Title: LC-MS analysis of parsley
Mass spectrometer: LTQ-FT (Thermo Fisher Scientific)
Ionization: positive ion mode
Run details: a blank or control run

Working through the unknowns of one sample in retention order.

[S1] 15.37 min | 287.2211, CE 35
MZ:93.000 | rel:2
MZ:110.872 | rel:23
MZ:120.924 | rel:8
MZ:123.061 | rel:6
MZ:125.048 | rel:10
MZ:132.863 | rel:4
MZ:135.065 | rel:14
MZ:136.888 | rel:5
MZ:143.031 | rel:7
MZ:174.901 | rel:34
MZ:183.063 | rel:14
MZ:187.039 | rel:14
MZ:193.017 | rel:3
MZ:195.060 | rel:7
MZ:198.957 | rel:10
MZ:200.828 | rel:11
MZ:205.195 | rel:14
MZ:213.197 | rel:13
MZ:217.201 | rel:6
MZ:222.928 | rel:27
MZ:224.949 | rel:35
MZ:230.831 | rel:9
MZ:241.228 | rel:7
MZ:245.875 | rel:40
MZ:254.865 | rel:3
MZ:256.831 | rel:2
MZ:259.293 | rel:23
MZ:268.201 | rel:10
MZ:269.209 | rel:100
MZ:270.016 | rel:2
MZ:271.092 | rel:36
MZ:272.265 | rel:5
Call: Ion formula probably C16H31O4+. Some main peaks are unassigned, so the spectrum may be mixed.

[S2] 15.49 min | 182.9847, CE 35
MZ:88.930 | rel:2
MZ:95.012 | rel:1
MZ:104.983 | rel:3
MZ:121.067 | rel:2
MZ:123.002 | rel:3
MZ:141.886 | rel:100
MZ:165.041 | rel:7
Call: Reads as inorganic or metal-containing ion. Estimated probability 0.65.

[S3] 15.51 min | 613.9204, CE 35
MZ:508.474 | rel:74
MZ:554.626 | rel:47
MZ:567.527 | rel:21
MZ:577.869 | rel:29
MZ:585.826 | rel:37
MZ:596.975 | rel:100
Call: Reads as inorganic or metal-containing ion. Estimated probability 0.65.

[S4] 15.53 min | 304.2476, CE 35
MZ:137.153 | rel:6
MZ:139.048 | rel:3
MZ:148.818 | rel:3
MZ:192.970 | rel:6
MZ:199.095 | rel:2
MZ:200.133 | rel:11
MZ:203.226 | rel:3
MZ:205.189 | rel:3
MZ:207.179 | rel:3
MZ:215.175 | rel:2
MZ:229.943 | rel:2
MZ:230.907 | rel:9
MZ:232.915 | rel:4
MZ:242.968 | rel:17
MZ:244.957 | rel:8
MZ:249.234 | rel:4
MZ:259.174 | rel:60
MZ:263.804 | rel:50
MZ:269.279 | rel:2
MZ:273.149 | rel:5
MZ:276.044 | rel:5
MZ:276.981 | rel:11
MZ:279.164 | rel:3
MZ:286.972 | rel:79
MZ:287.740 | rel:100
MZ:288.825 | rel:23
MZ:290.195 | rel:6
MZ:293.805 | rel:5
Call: Ion formula probably C16H34NO4+. This ion alone may not settle the call. Some main peaks are unassigned, so the spectrum may be mixed.

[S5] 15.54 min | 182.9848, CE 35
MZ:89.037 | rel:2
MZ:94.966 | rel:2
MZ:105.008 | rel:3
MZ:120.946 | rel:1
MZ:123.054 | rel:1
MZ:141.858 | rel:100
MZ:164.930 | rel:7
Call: Reads as inorganic or metal-containing ion. Estimated probability 0.65. The spectrum may be mixed.

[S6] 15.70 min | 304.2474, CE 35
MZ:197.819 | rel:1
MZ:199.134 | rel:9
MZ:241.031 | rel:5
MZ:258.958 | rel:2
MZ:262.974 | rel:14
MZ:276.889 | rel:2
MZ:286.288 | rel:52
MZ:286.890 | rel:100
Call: Ion formula probably C16H34NO4+. This ion alone may not settle the call. Some main peaks are unassigned, so the spectrum may be mixed.

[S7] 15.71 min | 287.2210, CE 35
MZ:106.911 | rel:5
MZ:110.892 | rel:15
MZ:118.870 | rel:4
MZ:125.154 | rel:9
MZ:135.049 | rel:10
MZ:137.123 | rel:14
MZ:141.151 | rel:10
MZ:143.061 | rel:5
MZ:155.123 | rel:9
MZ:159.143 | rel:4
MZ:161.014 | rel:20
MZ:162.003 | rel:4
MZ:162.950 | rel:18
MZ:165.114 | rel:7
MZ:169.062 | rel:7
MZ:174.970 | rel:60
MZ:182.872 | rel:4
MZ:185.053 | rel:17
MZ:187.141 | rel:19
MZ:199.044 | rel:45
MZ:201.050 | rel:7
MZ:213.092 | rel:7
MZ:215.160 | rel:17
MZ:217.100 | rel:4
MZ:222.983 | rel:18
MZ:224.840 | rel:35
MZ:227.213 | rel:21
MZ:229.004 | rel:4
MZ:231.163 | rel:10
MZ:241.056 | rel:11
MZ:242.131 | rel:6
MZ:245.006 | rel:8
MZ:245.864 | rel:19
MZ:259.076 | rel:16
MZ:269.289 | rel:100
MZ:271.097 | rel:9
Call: Ion formula probably C16H31O4+. This scan alone may not settle the call. Some main peaks are unassigned, so the spectrum may be mixed.

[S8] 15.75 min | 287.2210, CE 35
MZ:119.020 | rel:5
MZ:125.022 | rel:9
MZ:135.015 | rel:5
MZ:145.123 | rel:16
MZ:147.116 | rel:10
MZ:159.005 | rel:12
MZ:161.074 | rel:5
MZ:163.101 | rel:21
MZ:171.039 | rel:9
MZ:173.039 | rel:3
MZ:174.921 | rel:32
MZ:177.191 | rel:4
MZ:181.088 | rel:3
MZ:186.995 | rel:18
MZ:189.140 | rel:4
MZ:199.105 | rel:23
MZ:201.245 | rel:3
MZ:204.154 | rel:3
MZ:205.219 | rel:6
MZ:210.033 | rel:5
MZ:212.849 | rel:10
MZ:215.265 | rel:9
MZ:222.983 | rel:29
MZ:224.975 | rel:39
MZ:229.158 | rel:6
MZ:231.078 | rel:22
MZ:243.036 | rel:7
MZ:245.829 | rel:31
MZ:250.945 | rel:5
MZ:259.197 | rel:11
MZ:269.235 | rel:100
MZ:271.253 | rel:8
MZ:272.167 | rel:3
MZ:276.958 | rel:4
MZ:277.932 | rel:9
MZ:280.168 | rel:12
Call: Ion formula probably C16H31O4+. This scan alone may not settle the call. Some main peaks are unassigned, so the spectrum may be mixed.

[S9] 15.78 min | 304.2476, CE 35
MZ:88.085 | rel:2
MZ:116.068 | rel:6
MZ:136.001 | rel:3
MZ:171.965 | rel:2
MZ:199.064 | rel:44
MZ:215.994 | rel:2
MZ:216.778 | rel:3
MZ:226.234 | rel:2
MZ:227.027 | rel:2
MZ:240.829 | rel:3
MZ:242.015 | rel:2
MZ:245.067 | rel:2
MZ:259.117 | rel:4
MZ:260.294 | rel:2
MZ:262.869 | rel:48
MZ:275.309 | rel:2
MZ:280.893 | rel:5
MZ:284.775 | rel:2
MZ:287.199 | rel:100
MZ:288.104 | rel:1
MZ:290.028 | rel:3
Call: Ion formula probably C16H34NO4+. This ion alone may not settle the call. Some main peaks are unassigned, so the spectrum may be mixed.

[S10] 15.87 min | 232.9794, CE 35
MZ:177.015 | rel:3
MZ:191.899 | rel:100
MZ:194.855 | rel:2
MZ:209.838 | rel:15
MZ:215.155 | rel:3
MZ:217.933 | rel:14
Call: Reads as inorganic or metal-containing ion. Estimated probability 0.80.

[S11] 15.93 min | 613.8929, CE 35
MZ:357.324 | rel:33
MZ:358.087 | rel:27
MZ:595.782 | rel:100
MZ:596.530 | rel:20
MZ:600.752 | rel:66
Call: Reads as inorganic or metal-containing ion. Estimated probability 0.65. The spectrum may be mixed.

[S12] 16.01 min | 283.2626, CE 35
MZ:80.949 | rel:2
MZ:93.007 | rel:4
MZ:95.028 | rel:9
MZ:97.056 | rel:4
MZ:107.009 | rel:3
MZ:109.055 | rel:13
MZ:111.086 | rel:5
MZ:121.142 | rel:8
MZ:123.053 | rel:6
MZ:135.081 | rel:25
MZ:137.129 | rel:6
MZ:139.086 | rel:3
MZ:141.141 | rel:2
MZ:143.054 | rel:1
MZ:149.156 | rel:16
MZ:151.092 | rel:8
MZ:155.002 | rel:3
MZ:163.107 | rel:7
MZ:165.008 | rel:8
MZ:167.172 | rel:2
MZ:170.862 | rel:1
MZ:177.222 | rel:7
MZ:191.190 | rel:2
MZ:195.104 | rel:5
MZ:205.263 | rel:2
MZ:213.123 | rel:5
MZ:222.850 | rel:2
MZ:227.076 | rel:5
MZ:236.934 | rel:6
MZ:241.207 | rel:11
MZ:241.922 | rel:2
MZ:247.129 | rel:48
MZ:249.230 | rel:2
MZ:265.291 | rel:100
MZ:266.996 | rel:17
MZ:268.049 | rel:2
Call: Ion formula probably C18H35O2+. This scan alone may not settle the call. Some main peaks are unassigned, so the spectrum may be mixed.

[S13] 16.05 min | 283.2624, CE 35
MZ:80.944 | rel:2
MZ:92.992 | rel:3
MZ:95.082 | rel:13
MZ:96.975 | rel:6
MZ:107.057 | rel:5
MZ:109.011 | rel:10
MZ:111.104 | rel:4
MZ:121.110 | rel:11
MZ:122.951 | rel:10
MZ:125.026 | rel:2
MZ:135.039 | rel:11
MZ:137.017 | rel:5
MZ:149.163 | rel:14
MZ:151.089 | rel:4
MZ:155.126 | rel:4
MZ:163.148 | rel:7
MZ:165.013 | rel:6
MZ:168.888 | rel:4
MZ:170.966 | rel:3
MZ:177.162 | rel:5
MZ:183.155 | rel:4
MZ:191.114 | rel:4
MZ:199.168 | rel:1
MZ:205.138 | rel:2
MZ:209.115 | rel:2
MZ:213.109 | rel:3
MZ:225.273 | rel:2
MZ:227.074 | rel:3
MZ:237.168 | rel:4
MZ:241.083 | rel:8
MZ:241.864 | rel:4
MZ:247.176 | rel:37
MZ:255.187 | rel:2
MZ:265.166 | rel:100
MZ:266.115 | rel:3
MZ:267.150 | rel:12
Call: Ion formula probably C18H35O2+. This scan alone may not settle the call. Some main peaks are unassigned, so the spectrum may be mixed.

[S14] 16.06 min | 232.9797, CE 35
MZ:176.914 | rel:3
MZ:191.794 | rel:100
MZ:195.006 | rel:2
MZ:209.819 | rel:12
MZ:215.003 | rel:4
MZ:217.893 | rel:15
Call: Reads as inorganic or metal-containing ion. This scan alone may not settle the call. Estimated probability 0.78.

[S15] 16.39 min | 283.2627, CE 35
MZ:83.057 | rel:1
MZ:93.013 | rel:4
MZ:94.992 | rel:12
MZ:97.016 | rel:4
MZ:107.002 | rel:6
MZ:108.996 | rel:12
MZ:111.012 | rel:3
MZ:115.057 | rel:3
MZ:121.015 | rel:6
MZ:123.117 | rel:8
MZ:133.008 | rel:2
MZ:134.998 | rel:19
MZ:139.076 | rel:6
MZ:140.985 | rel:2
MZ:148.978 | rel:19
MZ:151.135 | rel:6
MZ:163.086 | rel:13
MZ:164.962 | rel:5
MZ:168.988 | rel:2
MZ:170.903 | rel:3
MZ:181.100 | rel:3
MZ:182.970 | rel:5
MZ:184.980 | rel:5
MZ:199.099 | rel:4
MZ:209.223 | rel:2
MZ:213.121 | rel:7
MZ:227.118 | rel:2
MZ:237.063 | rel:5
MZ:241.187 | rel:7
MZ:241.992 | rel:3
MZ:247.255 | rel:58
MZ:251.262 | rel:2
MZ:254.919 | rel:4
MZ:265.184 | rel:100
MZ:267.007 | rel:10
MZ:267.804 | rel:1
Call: No confident formula. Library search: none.

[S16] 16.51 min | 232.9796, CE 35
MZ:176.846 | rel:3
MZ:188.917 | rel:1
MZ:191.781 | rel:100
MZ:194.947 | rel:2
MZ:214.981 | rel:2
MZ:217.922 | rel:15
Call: Reads as inorganic or metal-containing ion. Estimated probability 0.65.
